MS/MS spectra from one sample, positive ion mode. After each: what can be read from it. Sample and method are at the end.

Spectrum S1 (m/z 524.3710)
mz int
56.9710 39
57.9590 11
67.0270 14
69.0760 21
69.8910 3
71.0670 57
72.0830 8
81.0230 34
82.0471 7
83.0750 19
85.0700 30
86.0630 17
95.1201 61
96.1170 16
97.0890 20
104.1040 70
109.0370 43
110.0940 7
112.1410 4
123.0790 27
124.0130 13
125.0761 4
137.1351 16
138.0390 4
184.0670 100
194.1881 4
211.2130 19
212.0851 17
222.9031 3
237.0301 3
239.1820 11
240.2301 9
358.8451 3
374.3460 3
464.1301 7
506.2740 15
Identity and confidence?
Composition C26H55NO7P+; not identified further. Retention time: 40.6 min.

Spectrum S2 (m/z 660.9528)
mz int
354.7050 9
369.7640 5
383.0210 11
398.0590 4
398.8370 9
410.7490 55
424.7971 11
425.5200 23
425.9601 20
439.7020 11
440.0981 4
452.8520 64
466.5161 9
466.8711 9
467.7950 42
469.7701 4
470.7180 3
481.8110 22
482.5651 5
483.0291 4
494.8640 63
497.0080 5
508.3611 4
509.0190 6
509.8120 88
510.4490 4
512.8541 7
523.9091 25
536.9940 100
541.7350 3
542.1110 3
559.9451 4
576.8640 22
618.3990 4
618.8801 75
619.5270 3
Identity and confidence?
Likely inorganic or metal-containing ion. Retention time: 40.5 min.

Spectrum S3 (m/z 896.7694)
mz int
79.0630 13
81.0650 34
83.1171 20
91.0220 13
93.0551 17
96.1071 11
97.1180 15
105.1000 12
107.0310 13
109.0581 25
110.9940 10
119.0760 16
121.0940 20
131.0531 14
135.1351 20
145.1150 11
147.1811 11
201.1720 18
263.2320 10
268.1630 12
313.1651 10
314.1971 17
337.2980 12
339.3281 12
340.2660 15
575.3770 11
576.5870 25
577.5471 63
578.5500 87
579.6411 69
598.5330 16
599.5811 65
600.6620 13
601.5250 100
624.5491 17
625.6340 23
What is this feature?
Composition C57H102NO6+; not identified further. Retention time: 40.6 min.

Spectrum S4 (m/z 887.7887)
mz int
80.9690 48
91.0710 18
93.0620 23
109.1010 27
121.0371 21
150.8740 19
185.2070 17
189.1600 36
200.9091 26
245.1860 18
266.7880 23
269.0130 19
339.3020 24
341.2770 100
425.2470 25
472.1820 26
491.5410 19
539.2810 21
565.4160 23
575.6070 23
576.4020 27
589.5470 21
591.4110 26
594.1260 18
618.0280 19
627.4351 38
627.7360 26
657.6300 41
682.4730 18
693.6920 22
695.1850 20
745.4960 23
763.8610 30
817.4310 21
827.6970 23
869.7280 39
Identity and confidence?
Tentative composition C56H104NO6+. What was isolated is the M+1 isotope of that ion. Retention time: 40.6 min.

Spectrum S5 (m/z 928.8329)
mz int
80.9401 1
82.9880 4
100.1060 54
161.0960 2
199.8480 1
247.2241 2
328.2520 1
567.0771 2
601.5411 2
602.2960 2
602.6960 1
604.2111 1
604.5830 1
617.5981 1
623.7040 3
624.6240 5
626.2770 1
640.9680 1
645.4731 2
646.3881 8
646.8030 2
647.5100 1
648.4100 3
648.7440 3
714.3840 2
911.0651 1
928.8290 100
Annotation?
Tentative composition C59H110NO6+. Retention time: 40.5 min.

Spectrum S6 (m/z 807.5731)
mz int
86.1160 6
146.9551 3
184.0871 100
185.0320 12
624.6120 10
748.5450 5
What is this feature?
Probably PC 38:6, C46H80NO8P, as [M+H]+. What was isolated is the M+1 isotope of that ion. Retention time: 40.5 min.

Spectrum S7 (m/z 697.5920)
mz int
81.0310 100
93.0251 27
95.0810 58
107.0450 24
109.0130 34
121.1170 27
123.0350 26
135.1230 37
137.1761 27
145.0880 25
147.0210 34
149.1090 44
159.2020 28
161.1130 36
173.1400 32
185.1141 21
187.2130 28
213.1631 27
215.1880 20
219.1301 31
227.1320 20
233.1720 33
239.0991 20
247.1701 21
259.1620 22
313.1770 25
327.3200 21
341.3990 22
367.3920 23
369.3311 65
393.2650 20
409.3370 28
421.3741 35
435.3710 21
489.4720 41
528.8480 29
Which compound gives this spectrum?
Tentative composition C49H77O2+. This ion alone may not settle the call. Retention time: 40.5 min.

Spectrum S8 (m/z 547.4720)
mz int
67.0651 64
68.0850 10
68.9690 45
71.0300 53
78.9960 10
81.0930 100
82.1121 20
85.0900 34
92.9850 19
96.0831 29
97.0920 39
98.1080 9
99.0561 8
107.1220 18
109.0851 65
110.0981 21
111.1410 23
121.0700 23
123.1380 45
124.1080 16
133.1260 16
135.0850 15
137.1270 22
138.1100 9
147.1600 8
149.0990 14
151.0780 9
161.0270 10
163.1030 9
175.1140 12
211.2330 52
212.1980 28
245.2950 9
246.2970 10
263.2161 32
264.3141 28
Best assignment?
Composition C35H63O4+; not identified further. A better scan would help confirm this. Some main peaks are unassigned, so the spectrum may be mixed. Retention time: 40.6 min.

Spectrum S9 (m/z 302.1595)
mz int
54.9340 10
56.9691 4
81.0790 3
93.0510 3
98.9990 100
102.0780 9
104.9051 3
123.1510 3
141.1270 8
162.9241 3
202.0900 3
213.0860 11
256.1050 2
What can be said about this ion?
Composition C14H24NO6+; not identified further. A better scan would help confirm this. Some main peaks are unassigned, so the spectrum may be mixed. Retention time: 40.6 min.

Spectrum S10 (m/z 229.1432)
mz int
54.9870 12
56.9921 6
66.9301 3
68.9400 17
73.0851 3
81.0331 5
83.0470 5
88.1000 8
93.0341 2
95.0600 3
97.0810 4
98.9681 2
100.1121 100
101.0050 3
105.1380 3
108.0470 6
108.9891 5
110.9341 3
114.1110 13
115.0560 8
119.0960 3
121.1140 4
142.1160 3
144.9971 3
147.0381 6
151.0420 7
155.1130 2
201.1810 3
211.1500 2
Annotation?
Tentative composition C12H21O4+. This ion alone may not settle the call. Some main peaks are unassigned, so the spectrum may be mixed. Retention time: 40.6 min.

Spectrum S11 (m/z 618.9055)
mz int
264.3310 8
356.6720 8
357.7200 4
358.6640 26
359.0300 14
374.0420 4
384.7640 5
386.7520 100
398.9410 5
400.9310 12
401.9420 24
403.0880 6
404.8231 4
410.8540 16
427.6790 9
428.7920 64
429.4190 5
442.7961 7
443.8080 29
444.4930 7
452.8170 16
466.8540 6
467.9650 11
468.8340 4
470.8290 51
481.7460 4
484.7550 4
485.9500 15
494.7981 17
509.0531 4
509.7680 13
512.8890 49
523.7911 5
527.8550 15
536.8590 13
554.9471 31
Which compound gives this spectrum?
Likely inorganic or metal-containing ion. Retention time: 40.6 min.

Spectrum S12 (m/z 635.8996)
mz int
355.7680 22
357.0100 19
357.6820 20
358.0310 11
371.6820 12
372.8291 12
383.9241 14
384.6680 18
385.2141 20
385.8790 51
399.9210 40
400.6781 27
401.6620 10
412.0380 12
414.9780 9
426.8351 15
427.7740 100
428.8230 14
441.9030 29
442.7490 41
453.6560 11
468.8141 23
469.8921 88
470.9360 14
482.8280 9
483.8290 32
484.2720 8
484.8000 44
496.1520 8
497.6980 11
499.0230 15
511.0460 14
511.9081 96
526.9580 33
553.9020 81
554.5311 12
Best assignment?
Likely inorganic or metal-containing ion. Retention time: 40.6 min.

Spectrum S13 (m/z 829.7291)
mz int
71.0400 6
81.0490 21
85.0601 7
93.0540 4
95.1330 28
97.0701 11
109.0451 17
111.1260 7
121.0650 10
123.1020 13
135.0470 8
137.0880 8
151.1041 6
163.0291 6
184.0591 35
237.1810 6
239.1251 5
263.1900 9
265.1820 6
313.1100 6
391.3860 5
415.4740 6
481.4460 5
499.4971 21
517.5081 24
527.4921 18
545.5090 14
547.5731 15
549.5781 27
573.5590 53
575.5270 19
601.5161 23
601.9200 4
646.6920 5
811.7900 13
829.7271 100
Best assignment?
Tentative composition C53H97O6+. This ion alone may not settle the call. Retention time: 40.6 min.

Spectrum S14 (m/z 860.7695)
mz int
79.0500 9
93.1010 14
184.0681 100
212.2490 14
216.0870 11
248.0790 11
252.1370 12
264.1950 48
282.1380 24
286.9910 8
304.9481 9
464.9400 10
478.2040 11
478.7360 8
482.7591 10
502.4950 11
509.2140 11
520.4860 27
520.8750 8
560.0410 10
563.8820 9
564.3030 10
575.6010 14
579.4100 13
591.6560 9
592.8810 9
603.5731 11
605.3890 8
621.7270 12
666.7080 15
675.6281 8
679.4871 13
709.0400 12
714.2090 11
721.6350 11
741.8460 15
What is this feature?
Tentative composition C54H102NO6+. Some main peaks are unassigned, so the spectrum may be mixed. Retention time: 40.6 min.

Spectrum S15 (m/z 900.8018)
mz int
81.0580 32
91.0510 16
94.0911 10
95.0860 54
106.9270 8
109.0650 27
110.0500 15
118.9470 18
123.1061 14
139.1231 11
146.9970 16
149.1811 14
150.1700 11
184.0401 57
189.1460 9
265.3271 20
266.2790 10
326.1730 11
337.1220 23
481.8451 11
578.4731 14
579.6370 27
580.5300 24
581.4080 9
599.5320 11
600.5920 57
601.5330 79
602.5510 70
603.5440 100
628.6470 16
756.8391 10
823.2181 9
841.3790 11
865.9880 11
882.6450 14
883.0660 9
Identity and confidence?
Composition C57H106NO6+; not identified further. Retention time: 40.6 min.

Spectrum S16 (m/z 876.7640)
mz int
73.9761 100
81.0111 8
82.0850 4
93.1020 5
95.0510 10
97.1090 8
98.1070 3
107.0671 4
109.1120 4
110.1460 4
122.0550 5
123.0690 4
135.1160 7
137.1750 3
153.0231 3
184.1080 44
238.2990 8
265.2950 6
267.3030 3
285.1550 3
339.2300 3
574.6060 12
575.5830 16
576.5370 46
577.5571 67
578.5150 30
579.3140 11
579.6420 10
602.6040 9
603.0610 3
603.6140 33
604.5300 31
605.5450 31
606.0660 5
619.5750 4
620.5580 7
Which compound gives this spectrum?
Tentative composition C54H102NO7+. This ion alone may not settle the call. Retention time: 40.6 min.

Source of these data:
Organism: Homo sapiens
Mass spectrometer: Orbitrap Eclipse
Method: MS/MS in quadrupole linear ion trap
Material: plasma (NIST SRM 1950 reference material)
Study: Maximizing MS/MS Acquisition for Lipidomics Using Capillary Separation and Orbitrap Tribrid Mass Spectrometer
